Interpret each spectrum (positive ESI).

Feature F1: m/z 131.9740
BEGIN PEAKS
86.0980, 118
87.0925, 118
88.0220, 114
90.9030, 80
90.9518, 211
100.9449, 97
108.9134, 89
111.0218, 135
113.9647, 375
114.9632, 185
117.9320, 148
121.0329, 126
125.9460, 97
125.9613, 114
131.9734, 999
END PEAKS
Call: Reads as inorganic or metal-containing ion. This scan alone may not settle the call. Confidence 0.78. Retention 14.8 min.

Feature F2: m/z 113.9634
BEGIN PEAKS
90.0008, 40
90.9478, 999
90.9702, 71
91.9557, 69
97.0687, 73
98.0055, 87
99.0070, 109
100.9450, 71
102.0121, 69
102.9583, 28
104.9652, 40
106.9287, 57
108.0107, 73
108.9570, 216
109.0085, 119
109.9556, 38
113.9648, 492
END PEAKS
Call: Reads as inorganic or metal-containing ion. Confidence 0.80. Retention 14.8 min.

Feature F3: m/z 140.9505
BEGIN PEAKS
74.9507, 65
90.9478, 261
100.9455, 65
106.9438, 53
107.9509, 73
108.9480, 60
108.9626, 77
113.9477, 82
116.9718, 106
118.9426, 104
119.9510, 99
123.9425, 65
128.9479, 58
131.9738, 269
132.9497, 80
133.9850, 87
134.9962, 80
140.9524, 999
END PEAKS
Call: Reads as inorganic or metal-containing ion. This scan alone may not settle the call. Confidence 0.78. Retention 14.8 min.

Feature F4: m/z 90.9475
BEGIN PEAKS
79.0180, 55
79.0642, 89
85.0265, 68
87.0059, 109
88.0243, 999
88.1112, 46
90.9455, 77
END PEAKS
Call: No annotation. Retention 14.8 min.

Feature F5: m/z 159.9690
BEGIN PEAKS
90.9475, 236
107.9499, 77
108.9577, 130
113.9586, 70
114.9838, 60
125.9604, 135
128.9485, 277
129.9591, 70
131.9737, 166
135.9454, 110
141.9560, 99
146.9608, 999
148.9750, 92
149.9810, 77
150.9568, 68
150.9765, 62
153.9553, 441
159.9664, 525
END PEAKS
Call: Reads as inorganic or metal-containing ion. Confidence 0.80. Retention 14.9 min.

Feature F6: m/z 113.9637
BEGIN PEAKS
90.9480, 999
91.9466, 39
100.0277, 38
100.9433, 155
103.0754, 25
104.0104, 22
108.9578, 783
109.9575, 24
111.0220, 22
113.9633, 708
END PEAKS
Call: Reads as inorganic or metal-containing ion. Confidence 0.80. Retention 14.9 min.

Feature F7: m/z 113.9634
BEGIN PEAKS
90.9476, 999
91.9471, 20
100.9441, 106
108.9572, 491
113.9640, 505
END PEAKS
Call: Reads as inorganic or metal-containing ion. Confidence 0.80. Retention 14.9 min.

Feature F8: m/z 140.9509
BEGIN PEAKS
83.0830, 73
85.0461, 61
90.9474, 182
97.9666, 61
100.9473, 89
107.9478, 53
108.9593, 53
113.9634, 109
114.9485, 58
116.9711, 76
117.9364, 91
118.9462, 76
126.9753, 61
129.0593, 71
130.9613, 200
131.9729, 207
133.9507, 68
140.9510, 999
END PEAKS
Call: Reads as inorganic or metal-containing ion. This scan alone may not settle the call. Confidence 0.70. Retention 14.8 min.

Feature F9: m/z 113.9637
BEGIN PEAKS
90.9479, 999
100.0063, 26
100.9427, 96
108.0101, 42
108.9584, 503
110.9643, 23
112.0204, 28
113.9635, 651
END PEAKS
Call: Reads as inorganic or metal-containing ion. Confidence 0.80. Retention 14.9 min.

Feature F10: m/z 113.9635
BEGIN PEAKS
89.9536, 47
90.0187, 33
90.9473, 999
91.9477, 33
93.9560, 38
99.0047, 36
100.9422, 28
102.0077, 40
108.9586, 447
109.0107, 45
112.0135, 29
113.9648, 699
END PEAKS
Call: Reads as inorganic or metal-containing ion. Confidence 0.80. Retention 14.9 min.

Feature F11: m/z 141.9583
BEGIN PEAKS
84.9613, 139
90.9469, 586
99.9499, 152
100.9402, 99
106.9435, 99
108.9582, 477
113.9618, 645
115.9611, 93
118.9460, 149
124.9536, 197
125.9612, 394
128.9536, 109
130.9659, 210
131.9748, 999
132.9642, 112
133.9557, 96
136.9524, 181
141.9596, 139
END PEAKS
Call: Reads as inorganic or metal-containing ion. Confidence 0.80. Retention 14.9 min.

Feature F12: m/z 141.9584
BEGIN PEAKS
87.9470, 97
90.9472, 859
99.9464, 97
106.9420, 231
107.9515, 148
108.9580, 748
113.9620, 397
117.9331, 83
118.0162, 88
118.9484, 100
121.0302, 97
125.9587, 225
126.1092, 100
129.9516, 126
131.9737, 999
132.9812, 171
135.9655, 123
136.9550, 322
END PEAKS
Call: Reads as inorganic or metal-containing ion. This scan alone may not settle the call. Confidence 0.78. Retention 14.9 min.

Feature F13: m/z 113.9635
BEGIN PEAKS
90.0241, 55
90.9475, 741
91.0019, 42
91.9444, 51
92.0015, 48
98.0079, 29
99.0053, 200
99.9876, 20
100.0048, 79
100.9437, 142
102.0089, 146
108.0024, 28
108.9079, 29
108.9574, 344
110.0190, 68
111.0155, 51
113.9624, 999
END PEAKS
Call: Reads as inorganic or metal-containing ion. Confidence 0.80. Retention 14.8 min.

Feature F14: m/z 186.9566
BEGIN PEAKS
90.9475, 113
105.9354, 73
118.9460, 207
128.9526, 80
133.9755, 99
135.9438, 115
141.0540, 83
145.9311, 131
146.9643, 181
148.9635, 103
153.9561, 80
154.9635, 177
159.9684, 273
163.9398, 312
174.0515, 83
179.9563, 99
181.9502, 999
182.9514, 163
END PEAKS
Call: Reads as inorganic or metal-containing ion. This scan alone may not settle the call. Confidence 0.78. Retention 15.0 min.

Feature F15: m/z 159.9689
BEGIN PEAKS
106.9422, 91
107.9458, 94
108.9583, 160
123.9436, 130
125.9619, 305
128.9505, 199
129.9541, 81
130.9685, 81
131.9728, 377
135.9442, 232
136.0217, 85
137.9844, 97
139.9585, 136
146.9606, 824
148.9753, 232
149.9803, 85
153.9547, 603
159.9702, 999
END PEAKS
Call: Reads as inorganic or metal-containing ion. This scan alone may not settle the call. Confidence 0.78. Retention 14.9 min.

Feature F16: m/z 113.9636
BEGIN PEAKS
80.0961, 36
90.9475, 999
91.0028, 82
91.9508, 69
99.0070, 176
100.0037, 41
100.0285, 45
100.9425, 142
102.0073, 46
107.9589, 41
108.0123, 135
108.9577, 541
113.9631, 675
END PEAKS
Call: Reads as inorganic or metal-containing ion. Confidence 0.80. Retention 14.8 min.

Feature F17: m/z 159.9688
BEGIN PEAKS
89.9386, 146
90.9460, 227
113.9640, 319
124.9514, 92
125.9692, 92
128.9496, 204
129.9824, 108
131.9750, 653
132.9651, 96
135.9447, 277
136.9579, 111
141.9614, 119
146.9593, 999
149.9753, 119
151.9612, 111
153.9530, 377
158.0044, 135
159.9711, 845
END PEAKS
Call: Reads as inorganic or metal-containing ion. This scan alone may not settle the call. Confidence 0.78. Retention 14.8 min.

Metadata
Acquired on: maXis 4G
Sample metadata: run type: blank
Dataset: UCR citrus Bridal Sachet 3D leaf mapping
